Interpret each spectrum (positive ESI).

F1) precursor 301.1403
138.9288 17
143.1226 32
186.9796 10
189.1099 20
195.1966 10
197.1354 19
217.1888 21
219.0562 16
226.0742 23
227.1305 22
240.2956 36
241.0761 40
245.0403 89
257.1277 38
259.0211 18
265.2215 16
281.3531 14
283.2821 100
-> Best ion formula, uncertain: C16H22NaO4+. A better scan would help confirm this. Retention 1535 s.

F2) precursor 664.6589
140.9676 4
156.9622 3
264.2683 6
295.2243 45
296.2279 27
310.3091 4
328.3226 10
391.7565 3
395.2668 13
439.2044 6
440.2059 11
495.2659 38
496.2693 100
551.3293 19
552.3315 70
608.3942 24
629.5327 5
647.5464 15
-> Best ion formula, uncertain: C43H86NO3+. Some main peaks are unassigned, so the spectrum may be mixed. Retention 1543 s.

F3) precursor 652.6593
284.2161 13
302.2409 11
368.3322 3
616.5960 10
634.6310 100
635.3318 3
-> Best ion formula, uncertain: C42H86NO3+. Retention 1547 s.

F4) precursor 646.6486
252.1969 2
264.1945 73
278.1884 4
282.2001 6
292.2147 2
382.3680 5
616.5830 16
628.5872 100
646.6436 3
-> The ion is C43H84NO2+. A better scan would help confirm this. Some main peaks are unassigned, so the spectrum may be mixed. Retention 1542 s.

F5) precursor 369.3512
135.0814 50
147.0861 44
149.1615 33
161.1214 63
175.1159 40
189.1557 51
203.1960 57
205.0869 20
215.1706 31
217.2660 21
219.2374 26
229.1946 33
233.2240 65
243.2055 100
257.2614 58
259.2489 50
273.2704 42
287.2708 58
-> The ion is C27H45+. A better scan would help confirm this. Some main peaks are unassigned, so the spectrum may be mixed. Retention 1540 s.

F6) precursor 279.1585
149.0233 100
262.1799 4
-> C16H23O4+; most likely C16H22O4 as [M+H]+. No structure assigned. Class: Benzene and substituted derivatives. Retention 1542 s.
Structure candidates for C16H22O4 [M+H]+, most likely first: Dibutyl phthalate, CCCCOC(=O)c1ccccc1C(=O)OCCCC: 0.27 | Diisobutyl phthalate, CC(C)COC(=O)c1ccccc1C(=O)OCC(C)C: 0.07 | Octyl hydrogen phthalate, CCCCCCCCOC(=O)c1ccccc1C(=O)O: 0.06 | something else: 0.60
Annotated peaks: 149.0233: C8H5O3+

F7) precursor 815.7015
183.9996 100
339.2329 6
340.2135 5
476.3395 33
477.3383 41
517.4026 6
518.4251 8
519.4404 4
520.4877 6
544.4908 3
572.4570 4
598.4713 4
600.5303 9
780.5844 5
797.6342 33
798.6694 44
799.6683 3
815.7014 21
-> Best ion formula, uncertain: C47H96N2O6P+. A better scan would help confirm this. Retention 1538 s.

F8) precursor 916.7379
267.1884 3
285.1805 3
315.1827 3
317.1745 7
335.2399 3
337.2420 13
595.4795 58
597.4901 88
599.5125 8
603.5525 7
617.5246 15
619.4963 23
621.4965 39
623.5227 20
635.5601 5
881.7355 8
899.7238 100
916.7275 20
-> Best ion formula, uncertain: C59H98NO6+. A better scan would help confirm this. Retention 1553 s.
Annotated peaks: 635.5601: C40H75O5+ | 623.5227: C38H71O6+ | 621.4965: C37H67NO6+• | 619.4963: C41H65NO3+• | 597.4901: C42H63NO+• | 595.4795: C35H65NO6+• | 317.1745: C19H25O4+

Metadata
Sample origin: Homo sapiens
Acquired on: LTQ Velos ETD
Run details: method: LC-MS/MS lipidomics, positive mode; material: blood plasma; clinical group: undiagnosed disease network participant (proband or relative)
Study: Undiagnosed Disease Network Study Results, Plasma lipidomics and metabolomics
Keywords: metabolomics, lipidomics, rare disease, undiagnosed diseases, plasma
